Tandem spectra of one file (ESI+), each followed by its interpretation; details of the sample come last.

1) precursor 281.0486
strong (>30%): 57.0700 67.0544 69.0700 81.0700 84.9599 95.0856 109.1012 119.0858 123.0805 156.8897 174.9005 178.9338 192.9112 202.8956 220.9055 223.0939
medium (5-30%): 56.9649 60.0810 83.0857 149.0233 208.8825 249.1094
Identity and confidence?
By mass alone: 123.0805 C8H11O+, 119.0858 C9H11+, 95.0856 C7H11+, 81.0700 C6H9+, 69.0700 C5H9+, 67.0544 C5H7+, 60.0810 C3H10N+, 57.0700 C4H9+. The spectrum may be mixed. Eluted at 13.8 min. CE 35.

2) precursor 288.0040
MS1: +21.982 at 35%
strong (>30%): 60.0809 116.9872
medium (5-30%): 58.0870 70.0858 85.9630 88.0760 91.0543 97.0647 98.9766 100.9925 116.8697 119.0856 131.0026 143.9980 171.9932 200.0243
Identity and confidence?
By mass alone: 60.0809 C3H10N+. Eluted at 13.8 min. CE 35.

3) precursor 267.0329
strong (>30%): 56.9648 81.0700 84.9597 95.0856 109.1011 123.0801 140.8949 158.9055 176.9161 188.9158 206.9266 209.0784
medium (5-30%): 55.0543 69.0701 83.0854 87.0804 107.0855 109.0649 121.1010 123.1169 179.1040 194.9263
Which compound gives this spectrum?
By mass alone: 109.0649 C7H9O+, 81.0700 C6H9+, 55.0543 C4H7+. The spectrum may be mixed. Eluted at 13.8 min. CE 35.

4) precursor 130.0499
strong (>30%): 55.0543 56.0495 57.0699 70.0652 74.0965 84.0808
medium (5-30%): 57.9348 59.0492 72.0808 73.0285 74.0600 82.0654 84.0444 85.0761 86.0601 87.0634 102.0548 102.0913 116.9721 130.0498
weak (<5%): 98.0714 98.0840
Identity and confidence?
Composition C5H8NO3+; not identified further. The spectrum may be mixed. Eluted at 13.8 min. CE 35.

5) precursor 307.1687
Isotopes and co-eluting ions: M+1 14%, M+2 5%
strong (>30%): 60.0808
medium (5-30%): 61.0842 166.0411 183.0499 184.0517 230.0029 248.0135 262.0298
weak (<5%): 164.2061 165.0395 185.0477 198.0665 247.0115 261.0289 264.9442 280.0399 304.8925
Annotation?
By mass alone: 60.0808 C3H10N+. Formula candidates: C13H27N2O4S+ (score 0.37, explains 43%). Eluted at 13.8 min. CE 35.

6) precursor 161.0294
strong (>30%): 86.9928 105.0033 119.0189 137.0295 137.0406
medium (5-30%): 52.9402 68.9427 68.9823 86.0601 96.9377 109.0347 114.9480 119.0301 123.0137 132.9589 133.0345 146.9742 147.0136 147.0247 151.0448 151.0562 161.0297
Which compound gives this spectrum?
Neutral losses: CO to 133.0345, C2H2O to 119.0189. Eluted at 13.8 min. CE 35.

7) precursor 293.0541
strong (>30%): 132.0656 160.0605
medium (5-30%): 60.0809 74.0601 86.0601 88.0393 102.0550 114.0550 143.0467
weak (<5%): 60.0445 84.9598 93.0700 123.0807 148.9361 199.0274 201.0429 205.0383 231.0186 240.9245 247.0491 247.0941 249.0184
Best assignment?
By mass alone: 160.0605 C6H10NO4+, 132.0656 C5H10NO3+, 114.0550 C5H8NO2+, 102.0550 C4H8NO2+, 88.0393 C3H6NO2+, 86.0601 C4H8NO+, 74.0601 C3H8NO+, 60.0809 C3H10N+. Formula candidates: C9H14N2O7P+ (score 0.20, explains 86%). The spectrum may be mixed. Eluted at 13.8 min. CE 35.

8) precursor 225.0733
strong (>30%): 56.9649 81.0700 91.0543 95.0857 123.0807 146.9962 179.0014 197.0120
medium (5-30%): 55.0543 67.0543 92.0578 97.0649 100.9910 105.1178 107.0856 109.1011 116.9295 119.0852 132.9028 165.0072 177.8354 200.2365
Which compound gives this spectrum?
By mass alone: 123.0807 C8H11O+, 97.0649 C6H9O+, 95.0857 C7H11+, 81.0700 C6H9+, 67.0543 C5H7+, 55.0543 C4H7+. The spectrum may be mixed. Eluted at 13.8 min. CE 35.

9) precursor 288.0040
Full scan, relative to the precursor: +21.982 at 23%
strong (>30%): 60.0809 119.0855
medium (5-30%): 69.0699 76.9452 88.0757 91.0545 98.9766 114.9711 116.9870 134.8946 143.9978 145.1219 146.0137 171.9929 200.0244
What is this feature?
By mass alone: 69.0699 C5H9+, 60.0809 C3H10N+. Eluted at 13.9 min. CE 35.

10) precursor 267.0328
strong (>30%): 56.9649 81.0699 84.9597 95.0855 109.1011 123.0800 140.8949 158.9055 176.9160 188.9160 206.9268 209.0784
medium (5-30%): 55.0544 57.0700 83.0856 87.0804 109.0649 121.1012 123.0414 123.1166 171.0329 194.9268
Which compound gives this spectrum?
By mass alone: 109.0649 C7H9O+, 81.0699 C6H9+, 57.0700 C4H9+, 55.0544 C4H7+. The spectrum may be mixed. Eluted at 13.9 min. CE 35.

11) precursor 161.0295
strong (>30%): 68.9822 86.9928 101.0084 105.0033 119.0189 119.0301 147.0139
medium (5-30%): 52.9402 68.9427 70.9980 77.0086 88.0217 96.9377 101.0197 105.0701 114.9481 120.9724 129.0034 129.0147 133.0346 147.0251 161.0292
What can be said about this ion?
Neutral losses: CH4O to 129.0034, C2H2O to 119.0189, C2H4O2 to 101.0084. Eluted at 13.9 min. CE 35.

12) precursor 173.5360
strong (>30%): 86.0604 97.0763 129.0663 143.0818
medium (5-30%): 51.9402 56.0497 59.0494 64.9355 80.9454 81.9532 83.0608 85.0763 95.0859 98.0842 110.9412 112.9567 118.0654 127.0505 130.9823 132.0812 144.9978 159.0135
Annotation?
No annotation. The spectrum may be mixed. Eluted at 13.9 min. CE 35.

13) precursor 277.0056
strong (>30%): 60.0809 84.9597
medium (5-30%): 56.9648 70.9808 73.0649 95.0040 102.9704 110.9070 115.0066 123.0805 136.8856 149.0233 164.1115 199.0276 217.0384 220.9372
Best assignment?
Reads as calcium adduct ion (CaC8H13O6S+). (p = 0.53) The spectrum may be mixed. Eluted at 13.9 min. CE 35.

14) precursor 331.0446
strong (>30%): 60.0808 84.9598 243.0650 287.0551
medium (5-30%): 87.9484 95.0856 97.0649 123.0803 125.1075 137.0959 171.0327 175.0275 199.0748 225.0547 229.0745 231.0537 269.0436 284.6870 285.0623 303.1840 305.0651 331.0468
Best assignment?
Neutral losses: CO2 to 287.0551. By mass alone: 125.1075 C7H13N2+, 123.0803 C8H11O+, 97.0649 C6H9O+, 95.0856 C7H11+, 60.0808 C3H10N+. Eluted at 13.9 min. CE 35.

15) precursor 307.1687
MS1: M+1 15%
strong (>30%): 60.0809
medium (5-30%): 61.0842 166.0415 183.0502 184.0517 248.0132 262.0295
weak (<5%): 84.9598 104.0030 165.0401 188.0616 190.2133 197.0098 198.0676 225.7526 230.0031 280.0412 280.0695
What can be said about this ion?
By mass alone: 60.0809 C3H10N+. Formula candidates: C13H27N2O4S+ (score 0.17, explains 44%). Eluted at 14.0 min. CE 35.

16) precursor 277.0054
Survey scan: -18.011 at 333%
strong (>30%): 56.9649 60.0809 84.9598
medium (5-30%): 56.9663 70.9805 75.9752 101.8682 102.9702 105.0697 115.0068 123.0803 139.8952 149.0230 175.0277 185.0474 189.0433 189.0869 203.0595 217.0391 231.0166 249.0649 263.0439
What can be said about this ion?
By mass alone: 60.0809 C3H10N+. Eluted at 14.0 min. CE 35.

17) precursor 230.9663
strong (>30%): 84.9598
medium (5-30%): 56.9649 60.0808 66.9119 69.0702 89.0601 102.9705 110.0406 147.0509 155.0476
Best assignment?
Not annotated. Eluted at 14.0 min. CE 35.

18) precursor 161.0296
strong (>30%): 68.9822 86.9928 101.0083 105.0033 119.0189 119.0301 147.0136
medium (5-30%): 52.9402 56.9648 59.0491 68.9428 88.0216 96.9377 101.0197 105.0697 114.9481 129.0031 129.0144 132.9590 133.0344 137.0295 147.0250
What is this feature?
Neutral losses: CH4O to 129.0031, C2H2O to 119.0189, C2H4O2 to 101.0083. Eluted at 14.0 min. CE 35.

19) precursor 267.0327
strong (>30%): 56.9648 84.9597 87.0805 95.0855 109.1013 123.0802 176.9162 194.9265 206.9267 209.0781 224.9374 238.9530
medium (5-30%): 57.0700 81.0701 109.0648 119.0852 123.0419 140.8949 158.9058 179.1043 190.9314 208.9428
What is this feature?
By mass alone: 109.0648 C7H9O+, 81.0701 C6H9+, 57.0700 C4H9+. The spectrum may be mixed. Eluted at 14.0 min. CE 35.

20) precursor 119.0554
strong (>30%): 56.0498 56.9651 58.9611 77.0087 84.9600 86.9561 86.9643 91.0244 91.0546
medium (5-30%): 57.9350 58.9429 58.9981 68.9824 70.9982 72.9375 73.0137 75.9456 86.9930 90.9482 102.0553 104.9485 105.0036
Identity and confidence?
Neutral losses: C2H4 to 91.0244, C3H6 to 77.0087. The spectrum may be mixed. Eluted at 14.0 min. CE 35.

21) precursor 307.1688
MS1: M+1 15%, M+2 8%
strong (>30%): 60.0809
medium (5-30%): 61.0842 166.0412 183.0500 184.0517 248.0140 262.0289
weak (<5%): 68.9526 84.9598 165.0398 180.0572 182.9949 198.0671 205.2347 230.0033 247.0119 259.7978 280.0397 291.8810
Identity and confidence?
By mass alone: 60.0809 C3H10N+. Formula candidates: C13H27N2O4S+ (score 0.17, explains 38%). Eluted at 14.0 min. CE 35.

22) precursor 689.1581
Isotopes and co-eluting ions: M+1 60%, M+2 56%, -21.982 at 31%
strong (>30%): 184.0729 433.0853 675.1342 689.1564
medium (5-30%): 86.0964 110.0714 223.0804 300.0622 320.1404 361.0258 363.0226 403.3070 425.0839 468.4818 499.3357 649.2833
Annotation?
By mass alone: 110.0714 C5H8N3+, 86.0964 C5H12N+. Commonly read as 110.0714 (histidine immonium), though other structures fit. Eluted at 14.0 min. CE 35.

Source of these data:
Mass spectrometer: Thermo Orbitrap ID-X tribrid
Sample: run type: pooled QC; chromatography: Reversed phase; Thermo Accucore C18 (100 2.1mm, 2.6um); material: Blood (plasma)
Title: Metabolomics of COVID patients
Repository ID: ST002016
